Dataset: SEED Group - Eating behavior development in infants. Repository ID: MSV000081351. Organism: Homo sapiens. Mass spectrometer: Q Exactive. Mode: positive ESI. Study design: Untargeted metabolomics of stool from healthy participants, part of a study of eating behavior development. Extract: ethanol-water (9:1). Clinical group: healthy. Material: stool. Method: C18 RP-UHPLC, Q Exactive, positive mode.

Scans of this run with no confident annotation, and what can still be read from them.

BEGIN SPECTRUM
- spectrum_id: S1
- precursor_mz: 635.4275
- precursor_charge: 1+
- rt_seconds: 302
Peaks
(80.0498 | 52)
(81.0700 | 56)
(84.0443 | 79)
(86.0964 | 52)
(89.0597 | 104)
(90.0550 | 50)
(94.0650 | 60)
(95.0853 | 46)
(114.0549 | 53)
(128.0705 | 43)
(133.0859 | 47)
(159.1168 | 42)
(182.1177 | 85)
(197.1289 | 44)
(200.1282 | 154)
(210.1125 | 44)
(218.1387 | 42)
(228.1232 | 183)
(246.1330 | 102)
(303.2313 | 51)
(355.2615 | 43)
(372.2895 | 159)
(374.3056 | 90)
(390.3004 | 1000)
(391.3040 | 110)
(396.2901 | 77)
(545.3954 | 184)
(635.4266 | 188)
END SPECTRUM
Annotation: Low-mass fragments fit 114.0549 C5H8NO2+, 94.0650 C6H8N+, 90.0550 C3H8NO2+, 89.0597 C4H9O2+, 86.0964 C5H12N+, 84.0443 C4H6NO+, 81.0700 C6H9+, 80.0498 C5H6N+. Ranked ion formulas (unconfirmed): C35H59N2O8+ (100% of fragment height). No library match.

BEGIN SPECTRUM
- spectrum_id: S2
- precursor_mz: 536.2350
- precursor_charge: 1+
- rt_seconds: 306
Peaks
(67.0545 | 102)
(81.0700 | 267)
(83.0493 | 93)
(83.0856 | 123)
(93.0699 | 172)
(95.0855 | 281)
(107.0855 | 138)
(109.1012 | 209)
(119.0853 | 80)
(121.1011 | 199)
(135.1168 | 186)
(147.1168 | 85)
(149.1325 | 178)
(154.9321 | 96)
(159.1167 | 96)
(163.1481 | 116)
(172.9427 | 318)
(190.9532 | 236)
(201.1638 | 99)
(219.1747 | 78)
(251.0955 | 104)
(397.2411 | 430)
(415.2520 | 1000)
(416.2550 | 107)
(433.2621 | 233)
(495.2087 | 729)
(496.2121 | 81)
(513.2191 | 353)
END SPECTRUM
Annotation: Low-mass fragments fit 163.1481 C12H19+, 159.1167 C12H15+, 149.1325 C11H17+, 147.1168 C11H15+, 135.1168 C10H15+, 121.1011 C9H13+, 119.0853 C9H11+, 109.1012 C8H13+, 107.0855 C8H11+, 95.0855 C7H11+, 93.0699 C7H9+, 83.0856 C6H11+, 83.0493 C5H7O+, 81.0700 C6H9+, 67.0545 C5H7+. Formula: undetermined. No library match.

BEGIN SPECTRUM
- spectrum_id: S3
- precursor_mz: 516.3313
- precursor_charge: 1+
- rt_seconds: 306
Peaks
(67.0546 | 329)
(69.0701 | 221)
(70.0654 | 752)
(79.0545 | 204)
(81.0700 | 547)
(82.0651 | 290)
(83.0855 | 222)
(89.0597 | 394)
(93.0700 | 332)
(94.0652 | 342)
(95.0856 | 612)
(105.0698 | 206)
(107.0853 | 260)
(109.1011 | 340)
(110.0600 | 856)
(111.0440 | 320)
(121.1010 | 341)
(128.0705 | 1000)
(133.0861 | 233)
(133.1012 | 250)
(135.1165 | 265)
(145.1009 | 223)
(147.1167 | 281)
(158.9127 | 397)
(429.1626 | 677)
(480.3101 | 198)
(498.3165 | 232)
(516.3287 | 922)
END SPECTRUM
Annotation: Precursor loses 2 H2O to 480.3101. Ranked ion formulas (unconfirmed): C30H46NO6+ (89% of fragment height). Under C30H46NO6+: peaks explained: 480.3101 C30H42NO4+, 147.1167 C11H15+, 145.1009 C11H13+, 135.1165 C10H15+, 121.1010 C9H13+, 111.0440 C6H7O2+, 109.1011 C8H13+, 107.0853 C8H11+, 105.0698 C8H9+, 95.0856 C7H11+, 93.0700 C7H9+, 83.0855 C6H11+, 81.0700 C6H9+, 79.0545 C6H7+, 69.0701 C5H9+, 67.0546 C5H7+. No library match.

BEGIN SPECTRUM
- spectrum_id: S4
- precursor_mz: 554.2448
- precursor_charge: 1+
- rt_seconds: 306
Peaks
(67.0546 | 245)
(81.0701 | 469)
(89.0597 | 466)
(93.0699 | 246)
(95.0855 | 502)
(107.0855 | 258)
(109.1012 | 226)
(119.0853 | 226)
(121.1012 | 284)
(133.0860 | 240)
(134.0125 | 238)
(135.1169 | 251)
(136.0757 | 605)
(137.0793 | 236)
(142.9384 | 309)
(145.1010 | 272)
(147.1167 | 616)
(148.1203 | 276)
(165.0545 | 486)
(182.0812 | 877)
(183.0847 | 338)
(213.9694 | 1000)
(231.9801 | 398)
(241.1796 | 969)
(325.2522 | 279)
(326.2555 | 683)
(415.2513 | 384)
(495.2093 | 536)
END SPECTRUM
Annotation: Low-mass fragments fit 147.1167 C11H15+, 145.1010 C11H13+, 136.0757 C8H10NO+, 135.1169 C10H15+, 121.1012 C9H13+, 119.0853 C9H11+, 109.1012 C8H13+, 107.0855 C8H11+, 95.0855 C7H11+, 93.0699 C7H9+, 89.0597 C4H9O2+, 81.0701 C6H9+, 67.0546 C5H7+. Formula: undetermined. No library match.

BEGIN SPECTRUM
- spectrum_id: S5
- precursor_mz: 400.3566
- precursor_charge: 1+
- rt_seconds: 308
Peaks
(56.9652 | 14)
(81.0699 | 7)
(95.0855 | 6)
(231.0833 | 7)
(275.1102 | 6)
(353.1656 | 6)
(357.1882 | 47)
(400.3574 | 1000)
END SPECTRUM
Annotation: Low-mass fragments fit 95.0855 C7H11+, 81.0699 C6H9+. Formula: undetermined. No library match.

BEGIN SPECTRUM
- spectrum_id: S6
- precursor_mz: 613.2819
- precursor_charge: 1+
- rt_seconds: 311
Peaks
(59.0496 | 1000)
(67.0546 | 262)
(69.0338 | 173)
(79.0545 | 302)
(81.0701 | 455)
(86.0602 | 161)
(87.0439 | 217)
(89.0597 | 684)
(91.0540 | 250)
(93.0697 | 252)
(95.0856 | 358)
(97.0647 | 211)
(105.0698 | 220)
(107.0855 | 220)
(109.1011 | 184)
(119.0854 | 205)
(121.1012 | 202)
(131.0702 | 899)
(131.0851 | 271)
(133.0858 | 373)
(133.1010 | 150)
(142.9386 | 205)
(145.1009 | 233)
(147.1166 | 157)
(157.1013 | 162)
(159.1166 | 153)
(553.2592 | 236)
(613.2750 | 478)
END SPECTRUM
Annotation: Best ion formula, uncertain: C26H49N2O10S2+. This spectrum alone may not be enough to confirm it. Confidence 0.59.
Peaks:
  613.2750 = precursor
  553.2592 = C24H45N2O8S2+ (C2H4O2 lost)
  159.1166 = C12H15+
  157.1013 = C12H13+
  147.1166 = C11H15+
  145.1009 = C11H13+
  131.0851 = C10H11+
  131.0702 = C6H11O3+
  121.1012 = C9H13+
  119.0854 = C9H11+
  109.1011 = C8H13+
  107.0855 = C8H11+
  105.0698 = C8H9+
  97.0647 = C6H9O+
  95.0856 = C7H11+
  93.0697 = C7H9+
  91.0540 = C7H7+
  89.0597 = C4H9O2+
  87.0439 = C4H7O2+
  86.0602 = C4H8NO+
  81.0701 = C6H9+
  79.0545 = C6H7+
  69.0338 = C4H5O+
  67.0546 = C5H7+
  59.0496 = C3H7O+

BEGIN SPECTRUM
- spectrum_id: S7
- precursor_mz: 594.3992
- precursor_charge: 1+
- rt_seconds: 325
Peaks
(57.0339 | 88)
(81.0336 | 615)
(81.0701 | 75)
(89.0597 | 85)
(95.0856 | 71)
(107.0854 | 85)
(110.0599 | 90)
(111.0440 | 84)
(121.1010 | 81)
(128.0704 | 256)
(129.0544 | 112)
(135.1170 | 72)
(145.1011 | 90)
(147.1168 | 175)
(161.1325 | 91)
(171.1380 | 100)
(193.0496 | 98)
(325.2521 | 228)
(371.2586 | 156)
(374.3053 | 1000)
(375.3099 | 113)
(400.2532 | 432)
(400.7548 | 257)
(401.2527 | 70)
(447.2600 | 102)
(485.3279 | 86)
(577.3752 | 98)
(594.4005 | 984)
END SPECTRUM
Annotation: Low-mass fragments fit 171.1380 C10H19O2+, 161.1325 C12H17+, 147.1168 C11H15+, 145.1011 C11H13+, 135.1170 C10H15+, 129.0544 C6H9O3+, 128.0704 C6H10NO2+, 121.1010 C9H13+, 111.0440 C6H7O2+, 110.0599 C6H8NO+, 107.0854 C8H11+, 95.0856 C7H11+, 89.0597 C4H9O2+, 81.0701 C6H9+, 81.0336 C5H5O+, 57.0339 C3H5O+. Formula: undetermined. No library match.

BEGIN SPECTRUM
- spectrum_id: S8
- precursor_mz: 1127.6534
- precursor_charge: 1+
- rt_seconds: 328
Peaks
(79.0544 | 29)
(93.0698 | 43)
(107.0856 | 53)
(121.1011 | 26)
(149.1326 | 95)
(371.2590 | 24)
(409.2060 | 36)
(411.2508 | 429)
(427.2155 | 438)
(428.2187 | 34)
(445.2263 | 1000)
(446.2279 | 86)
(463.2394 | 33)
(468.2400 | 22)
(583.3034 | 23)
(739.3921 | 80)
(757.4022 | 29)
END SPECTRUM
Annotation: Low-mass fragments fit 149.1326 C11H17+, 107.0856 C8H11+. Formula: undetermined. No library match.

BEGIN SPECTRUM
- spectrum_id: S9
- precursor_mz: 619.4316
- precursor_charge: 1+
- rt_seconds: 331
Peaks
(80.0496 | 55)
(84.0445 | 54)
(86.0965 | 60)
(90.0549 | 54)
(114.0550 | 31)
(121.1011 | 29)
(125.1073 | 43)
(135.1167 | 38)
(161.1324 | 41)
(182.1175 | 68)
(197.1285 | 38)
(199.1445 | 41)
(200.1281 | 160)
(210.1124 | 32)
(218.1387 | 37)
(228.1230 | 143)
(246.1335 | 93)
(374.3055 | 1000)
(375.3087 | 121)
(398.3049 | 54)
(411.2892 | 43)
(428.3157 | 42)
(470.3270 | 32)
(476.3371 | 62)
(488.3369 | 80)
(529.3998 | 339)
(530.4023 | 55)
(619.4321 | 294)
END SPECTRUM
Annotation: Ranked ion formulas (unconfirmed): C35H59N2O7+ (96% of fragment height). Under C35H59N2O7+: assigned ions: 529.3998 C32H53N2O4+, 488.3369 C29H46NO5+, 476.3371 C28H46NO5+, 428.3157 C27H42NO3+, 411.2892 C27H39O3+, 398.3049 C26H40NO2+, 374.3055 C24H40NO2+, 246.1335 C11H20NO5+, 228.1230 C11H18NO4+, 200.1281 C10H18NO3+, 199.1445 C10H19N2O2+, 182.1175 C10H16NO2+, 161.1324 C12H17+, 125.1073 C7H13N2+, 90.0549 C3H8NO2+, 86.0965 C5H12N+, 84.0445 C4H6NO+, 80.0496 C5H6N+. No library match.

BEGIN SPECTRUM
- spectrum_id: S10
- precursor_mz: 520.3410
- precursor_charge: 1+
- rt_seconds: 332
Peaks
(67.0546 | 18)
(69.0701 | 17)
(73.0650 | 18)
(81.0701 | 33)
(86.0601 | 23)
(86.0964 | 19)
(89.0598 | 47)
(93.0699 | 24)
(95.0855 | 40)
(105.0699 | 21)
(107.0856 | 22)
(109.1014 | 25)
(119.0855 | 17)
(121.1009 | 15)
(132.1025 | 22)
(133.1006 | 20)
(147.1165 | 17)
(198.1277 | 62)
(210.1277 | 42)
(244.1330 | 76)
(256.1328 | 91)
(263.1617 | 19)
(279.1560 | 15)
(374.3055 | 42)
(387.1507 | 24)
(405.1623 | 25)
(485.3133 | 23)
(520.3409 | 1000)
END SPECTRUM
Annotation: Low-mass fragments fit 147.1165 C11H15+, 132.1025 C6H14NO2+, 121.1009 C9H13+, 119.0855 C9H11+, 109.1014 C8H13+, 107.0856 C8H11+, 105.0699 C8H9+, 95.0855 C7H11+, 93.0699 C7H9+, 89.0598 C4H9O2+, 86.0964 C5H12N+, 86.0601 C4H8NO+, 81.0701 C6H9+, 73.0650 C4H9O+, 69.0701 C5H9+, 67.0546 C5H7+. Formula: undetermined. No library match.

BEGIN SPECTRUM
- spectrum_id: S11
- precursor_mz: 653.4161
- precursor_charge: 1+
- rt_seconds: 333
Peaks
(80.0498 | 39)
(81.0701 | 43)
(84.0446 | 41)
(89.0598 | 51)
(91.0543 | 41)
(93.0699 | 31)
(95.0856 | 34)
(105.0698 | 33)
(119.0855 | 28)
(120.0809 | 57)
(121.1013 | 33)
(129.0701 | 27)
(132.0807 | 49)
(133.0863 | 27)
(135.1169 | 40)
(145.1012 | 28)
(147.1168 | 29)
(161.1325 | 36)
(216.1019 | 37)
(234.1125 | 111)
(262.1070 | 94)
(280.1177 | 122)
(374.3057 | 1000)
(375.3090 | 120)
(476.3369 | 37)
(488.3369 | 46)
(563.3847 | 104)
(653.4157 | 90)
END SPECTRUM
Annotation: Best ion formula, uncertain: C38H57N2O7+. Confidence 0.55.
Peaks:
  653.4157 = precursor
  563.3847 = C35H51N2O4+ (C3H6O3 lost)
  488.3369 = C29H46NO5+ (C9H11NO2 lost)
  374.3057 = C24H40NO2+
  280.1177 = C14H18NO5+
  262.1070 = C14H16NO4+
  234.1125 = C13H16NO3+
  132.0807 = C9H10N+
  120.0809 = C8H10N+
  91.0543 = C7H7+
  84.0446 = C4H6NO+
  81.0701 = C6H9+

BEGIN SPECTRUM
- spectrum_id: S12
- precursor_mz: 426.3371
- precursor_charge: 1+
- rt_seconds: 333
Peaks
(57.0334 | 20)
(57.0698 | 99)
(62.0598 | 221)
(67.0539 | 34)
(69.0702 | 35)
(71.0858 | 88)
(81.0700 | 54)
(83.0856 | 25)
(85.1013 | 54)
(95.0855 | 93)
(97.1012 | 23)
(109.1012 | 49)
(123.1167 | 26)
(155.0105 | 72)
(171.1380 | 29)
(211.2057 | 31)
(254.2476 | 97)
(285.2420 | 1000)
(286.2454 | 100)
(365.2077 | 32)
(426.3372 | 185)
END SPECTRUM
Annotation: Low-mass fragments fit 95.0855 C7H11+, 85.1013 C6H13+, 81.0700 C6H9+, 71.0858 C5H11+, 62.0598 C2H8NO+, 57.0698 C4H9+. Formula: undetermined. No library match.

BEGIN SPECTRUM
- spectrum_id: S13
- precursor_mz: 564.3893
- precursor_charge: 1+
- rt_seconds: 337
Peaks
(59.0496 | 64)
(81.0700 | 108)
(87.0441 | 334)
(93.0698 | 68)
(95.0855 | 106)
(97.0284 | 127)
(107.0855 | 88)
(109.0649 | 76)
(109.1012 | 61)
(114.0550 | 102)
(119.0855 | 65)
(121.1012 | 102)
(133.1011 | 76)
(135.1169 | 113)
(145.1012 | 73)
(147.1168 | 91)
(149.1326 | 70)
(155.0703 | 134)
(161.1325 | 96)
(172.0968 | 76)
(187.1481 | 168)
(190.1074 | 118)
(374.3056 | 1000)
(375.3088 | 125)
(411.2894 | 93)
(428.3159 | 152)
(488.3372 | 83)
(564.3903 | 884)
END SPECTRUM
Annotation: Best ion formula, uncertain: C32H54NO7+. Confidence 0.76.
Peaks:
  564.3903 = precursor
  488.3372 = C29H46NO5+ (C3H8O2 lost)
  428.3159 = C27H42NO3+ (C5H12O4 lost)
  374.3056 = C24H40NO2+ (C8H14O5 lost)
  190.1074 = C8H16NO4+
  187.1481 = C14H19+
  172.0968 = C8H14NO3+
  161.1325 = C12H17+
  155.0703 = C8H11O3+
  149.1326 = C11H17+
  147.1168 = C11H15+
  145.1012 = C11H13+
  135.1169 = C10H15+
  121.1012 = C9H13+
  119.0855 = C9H11+
  114.0550 = C5H8NO2+
  109.1012 = C8H13+
  109.0649 = C7H9O+
  107.0855 = C8H11+
  97.0284 = C5H5O2+
  95.0855 = C7H11+
  93.0698 = C7H9+
  87.0441 = C4H7O2+
  81.0700 = C6H9+
  59.0496 = C3H7O+

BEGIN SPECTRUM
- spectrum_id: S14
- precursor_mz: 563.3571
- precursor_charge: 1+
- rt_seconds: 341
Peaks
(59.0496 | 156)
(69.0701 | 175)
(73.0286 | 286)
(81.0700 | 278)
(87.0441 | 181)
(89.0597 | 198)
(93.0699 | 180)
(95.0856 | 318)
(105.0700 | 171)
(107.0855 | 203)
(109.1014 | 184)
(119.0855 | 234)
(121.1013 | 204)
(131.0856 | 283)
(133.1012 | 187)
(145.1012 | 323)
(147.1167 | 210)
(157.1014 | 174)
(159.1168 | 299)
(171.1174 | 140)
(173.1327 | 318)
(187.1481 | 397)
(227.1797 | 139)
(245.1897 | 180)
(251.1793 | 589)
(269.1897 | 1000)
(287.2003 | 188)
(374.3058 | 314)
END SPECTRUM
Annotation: Ranked ion formulas (unconfirmed): C32H51O8+ (95% of fragment height). Under C32H51O8+: assigned ions: 287.2003 C19H27O2+, 269.1897 C19H25O+, 251.1793 C19H23+, 245.1897 C17H25O+, 227.1797 C17H23+, 187.1481 C14H19+, 173.1327 C13H17+, 171.1174 C13H15+, 159.1168 C12H15+, 157.1014 C12H13+, 147.1167 C11H15+, 145.1012 C11H13+, 131.0856 C10H11+, 121.1013 C9H13+, 119.0855 C9H11+, 109.1014 C8H13+, 107.0855 C8H11+, 105.0700 C8H9+, 95.0856 C7H11+, 93.0699 C7H9+, 87.0441 C4H7O2+, 81.0700 C6H9+, 73.0286 C3H5O2+, 69.0701 C5H9+, 59.0496 C3H7O+. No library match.

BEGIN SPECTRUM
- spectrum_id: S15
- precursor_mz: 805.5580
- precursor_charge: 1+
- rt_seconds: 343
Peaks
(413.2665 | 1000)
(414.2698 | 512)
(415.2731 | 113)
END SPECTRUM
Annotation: Best ion formula, uncertain: C48H78NaO8+. This ion alone may not settle the call. Confidence 0.73.
